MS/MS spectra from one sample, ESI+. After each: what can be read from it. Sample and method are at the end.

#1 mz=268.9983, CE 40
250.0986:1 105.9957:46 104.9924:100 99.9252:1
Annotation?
Probably not a sample metabolite as such: salt cluster ion, C6H9O6Na4+. This scan alone may not settle the call. Retention 11.2 min.

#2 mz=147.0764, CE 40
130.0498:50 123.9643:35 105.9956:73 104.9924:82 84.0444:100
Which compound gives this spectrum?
[M+H]+ of C5H10N2O3; best candidate, uncertain: Glutamine, NC(=O)CCC(N)C(=O)O. Much of the strong signal is not assigned to this ion. The spectrum may be mixed. Retention 10.7 min.

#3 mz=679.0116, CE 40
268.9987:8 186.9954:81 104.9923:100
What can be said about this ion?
Probably not a sample metabolite as such: salt cluster ion, C16H24O16Na9+. Retention 11.1 min.

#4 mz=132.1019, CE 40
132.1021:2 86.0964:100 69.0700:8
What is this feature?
[M+H]+ of C6H13NO2; a weak lead is Isoleucine, CCC(C)C(N)C(=O)O or something close to it. Retention 11.2 min.
Candidates for C6H13NO2 [M+H]+, with the chance of each: Isoleucine, CCC(C)C(N)C(=O)O, p=26% | Leucine, CC(C)CC(N)C(=O)O, p=9% | Norleucine, CCCCC(N)C(=O)O, p=3% | other, p=62%
Annotated peaks: 69.0700: C5H9+ (loss of CH5NO2) | 86.0964: C5H12N+ (loss of CH2O2) | 132.1021: C6H14NO2+ precursor

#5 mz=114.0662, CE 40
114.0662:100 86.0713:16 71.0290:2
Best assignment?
[M+H]+ of C4H7N3O; best candidate, uncertain: Creatinine, CN1CC(=O)NC1=N. Retention 10.4 min.
Candidates, with the chance of each: Creatinine, CN1CC(=O)NC1=N as [M+H]+, p=64% | Creatine, CN(CC(=O)O)C(=N)N as [M+H-H2O]+, p=3% | other, p=33%
Annotated peaks: 86.0713: C3H8N3+ (loss of CO) | 114.0662: C4H8N3O+ precursor

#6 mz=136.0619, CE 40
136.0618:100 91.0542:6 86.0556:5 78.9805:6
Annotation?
Tentative composition C5H6N5+. Retention 10.7 min.

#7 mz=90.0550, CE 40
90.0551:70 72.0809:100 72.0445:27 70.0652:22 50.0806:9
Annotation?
Composition C3H8NO2+; not identified further. Retention 10.5 min.

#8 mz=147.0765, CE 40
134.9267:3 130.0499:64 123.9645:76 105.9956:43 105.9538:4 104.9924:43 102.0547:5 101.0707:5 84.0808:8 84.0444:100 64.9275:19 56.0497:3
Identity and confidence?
[M+H]+ of C5H10N2O3; best candidate, uncertain: Glutamine, NC(=O)CCC(N)C(=O)O. Much of the strong signal is not assigned to this ion. The spectrum may be mixed. Retention 11.3 min.

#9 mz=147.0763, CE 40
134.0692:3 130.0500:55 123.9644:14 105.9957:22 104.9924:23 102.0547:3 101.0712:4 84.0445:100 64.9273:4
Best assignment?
Likely Glutamine, NC(=O)CCC(N)C(=O)O (C5H10N2O3, [M+H]+). Class: Carboxylic acids and derivatives. The spectrum may be mixed. Retention 10.3 min.
Candidates for C5H10N2O3 [M+H]+, with the chance of each: Glutamine, NC(=O)CCC(N)C(=O)O, p=88% | other, p=12%
Annotated peaks: 84.0445: C4H6NO+ (loss of CH5NO2) | 130.0500: C5H8NO3+ (loss of NH3)

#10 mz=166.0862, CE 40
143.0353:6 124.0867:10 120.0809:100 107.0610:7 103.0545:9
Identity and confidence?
Likely formula C9H11NO2 ([M+H]+, ion C9H12NO2+). Retention 11.3 min.
Candidates for C9H11NO2 [M+H]+, with the chance of each: Phenylalanine, NC(Cc1ccccc1)C(=O)O, p=36% | other, p=64%
Annotated peaks: 103.0545: C8H7+ (loss of CH5NO2) | 120.0809: C8H10N+ (loss of CH2O2)

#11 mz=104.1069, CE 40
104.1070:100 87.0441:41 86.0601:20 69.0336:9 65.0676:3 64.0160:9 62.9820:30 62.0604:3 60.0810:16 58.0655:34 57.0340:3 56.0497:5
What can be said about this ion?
Composition C5H14NO+; not identified further. The spectrum may be mixed. Retention 11.4 min.

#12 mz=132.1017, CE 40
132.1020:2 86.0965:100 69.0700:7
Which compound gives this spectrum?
[M+H]+ of C6H13NO2; a weak lead is Isoleucine, CCC(C)C(N)C(=O)O or something close to it. Class: Carboxylic acids and derivatives. Retention 11.0 min.
Candidates for C6H13NO2 [M+H]+, with the chance of each: Isoleucine, CCC(C)C(N)C(=O)O, p=26% | Leucine, CC(C)CC(N)C(=O)O, p=9% | Norleucine, CCCCC(N)C(=O)O, p=3% | other, p=62%
Annotated peaks: 69.0700: C5H9+ (loss of CH5NO2) | 86.0965: C5H12N+ (loss of CH2O2) | 132.1020: C6H14NO2+ precursor

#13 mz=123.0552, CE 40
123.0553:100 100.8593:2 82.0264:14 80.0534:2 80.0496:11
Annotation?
Composition C6H7N2O+; not identified further. Retention 11.1 min.

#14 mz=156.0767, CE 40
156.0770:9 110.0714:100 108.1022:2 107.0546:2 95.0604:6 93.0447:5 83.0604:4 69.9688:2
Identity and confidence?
Likely histidine, NC(Cc1c[nH]cn1)C(=O)O (C6H9N3O2, [M+H]+). Class: Carboxylic acids and derivatives. Retention 11.3 min.
Candidates for C6H9N3O2 [M+H]+, with the chance of each: histidine, NC(Cc1c[nH]cn1)C(=O)O, p=75% | other, p=25%
Annotated peaks: 93.0447: C5H5N2+ (loss of CH5NO2) | 95.0604: C5H7N2+ (loss of CH3NO2) | 110.0714: C5H8N3+ histidine immonium | 156.0770: C6H10N3O2+ precursor

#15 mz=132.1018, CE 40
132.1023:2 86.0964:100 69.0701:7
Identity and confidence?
[M+H]+ of C6H13NO2; a weak lead is Isoleucine, CCC(C)C(N)C(=O)O or something close to it. Class: Carboxylic acids and derivatives. Retention 10.4 min.
Candidates for C6H13NO2 [M+H]+, with the chance of each: Isoleucine, CCC(C)C(N)C(=O)O, p=26% | Leucine, CC(C)CC(N)C(=O)O, p=9% | Norleucine, CCCCC(N)C(=O)O, p=3% | other, p=62%
Annotated peaks: 69.0701: C5H9+ (loss of CH5NO2) | 86.0964: C5H12N+ (loss of CH2O2) | 132.1023: C6H14NO2+ precursor

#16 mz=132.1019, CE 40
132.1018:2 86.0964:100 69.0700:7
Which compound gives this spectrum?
[M+H]+ of C6H13NO2; a weak lead is Isoleucine, CCC(C)C(N)C(=O)O or something close to it. Class: Carboxylic acids and derivatives. Retention 10.8 min.
Candidates for C6H13NO2 [M+H]+, with the chance of each: Isoleucine, CCC(C)C(N)C(=O)O, p=26% | Leucine, CC(C)CC(N)C(=O)O, p=9% | Norleucine, CCCCC(N)C(=O)O, p=3% | other, p=62%
Annotated peaks: 69.0700: C5H9+ (loss of CH5NO2) | 86.0964: C5H12N+ (loss of CH2O2) | 132.1018: C6H14NO2+ precursor

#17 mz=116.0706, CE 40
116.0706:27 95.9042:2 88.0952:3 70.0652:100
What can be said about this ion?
Likely formula C5H9NO2 ([M+H]+, ion C5H10NO2+). Class: Carboxylic acids and derivatives. Retention 10.6 min.
Candidates for C5H9NO2 [M+H]+, with the chance of each: Proline, O=C(O)C1CCCN1, p=36% | Allylglycine, C=CCC(N)C(=O)O, p=4% | other, p=60%
Annotated peaks: 70.0652: C4H8N+ (loss of CH2O2) | 116.0706: C5H10NO2+ precursor

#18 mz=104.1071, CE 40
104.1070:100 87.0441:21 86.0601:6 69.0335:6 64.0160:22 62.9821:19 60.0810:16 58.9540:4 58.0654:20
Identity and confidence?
Composition C5H14NO+; not identified further. The spectrum may be mixed. Retention 11.1 min.

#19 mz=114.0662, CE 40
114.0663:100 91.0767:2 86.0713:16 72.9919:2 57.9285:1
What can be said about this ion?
Likely formula C4H7N3O ([M+H]+, ion C4H8N3O+). Retention 11.2 min.
Candidates for C4H7N3O [M+H]+, with the chance of each: Creatinine, CN1CC(=O)NC1=N, p=11% | other, p=89%
Annotated peaks: 86.0713: C3H8N3+ (loss of CO) | 114.0663: C4H8N3O+ precursor

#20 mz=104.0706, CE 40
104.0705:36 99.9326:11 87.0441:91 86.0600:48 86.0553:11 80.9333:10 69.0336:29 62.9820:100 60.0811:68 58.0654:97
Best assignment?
Likely formula C4H9NO2 ([M+H]+, ion C4H10NO2+). Retention 11.3 min.
Candidates for C4H9NO2 [M+H]+, with the chance of each: gamma-Aminobutyric acid, NCCCC(=O)O, p=32% | 2-aminobutyric acid, CCC(N)C(=O)O, p=3% | other, p=65%
Annotated peaks: 58.0654: C3H8N+ (loss of CH2O2) | 60.0811: C3H10N+ (loss of CO2) | 69.0336: C4H5O+ (loss of H2O + NH3) | 86.0600: C4H8NO+ (loss of H2O) | 87.0441: C4H7O2+ (loss of NH3) | 104.0705: C4H10NO2+ precursor

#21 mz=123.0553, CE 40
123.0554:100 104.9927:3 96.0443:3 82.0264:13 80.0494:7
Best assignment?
Composition C6H7N2O+; not identified further. The spectrum may be mixed. Retention 10.7 min.

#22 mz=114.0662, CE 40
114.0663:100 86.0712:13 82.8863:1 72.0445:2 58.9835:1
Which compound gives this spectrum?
Likely formula C4H7N3O ([M+H]+, ion C4H8N3O+). Retention 10.8 min.
Candidates for C4H7N3O [M+H]+, with the chance of each: Creatinine, Cn1cc(O)nc1N, p=32% | other, p=68%
Annotated peaks: 72.0445: C3H6NO+ (loss of CH2N2) | 86.0712: C3H8N3+ (loss of CO) | 114.0663: C4H8N3O+ precursor

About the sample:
Sample origin: Mus musculus
Instrument: Thermo Q Exactive Plus Orbitrap
Sample: genotype: ApoE knockout; treatment: untreated; material: bone marrow-derived macrophages; chromatography: HILIC; XBridge Amide (100 x 4.6mm, 3.5um)
Title: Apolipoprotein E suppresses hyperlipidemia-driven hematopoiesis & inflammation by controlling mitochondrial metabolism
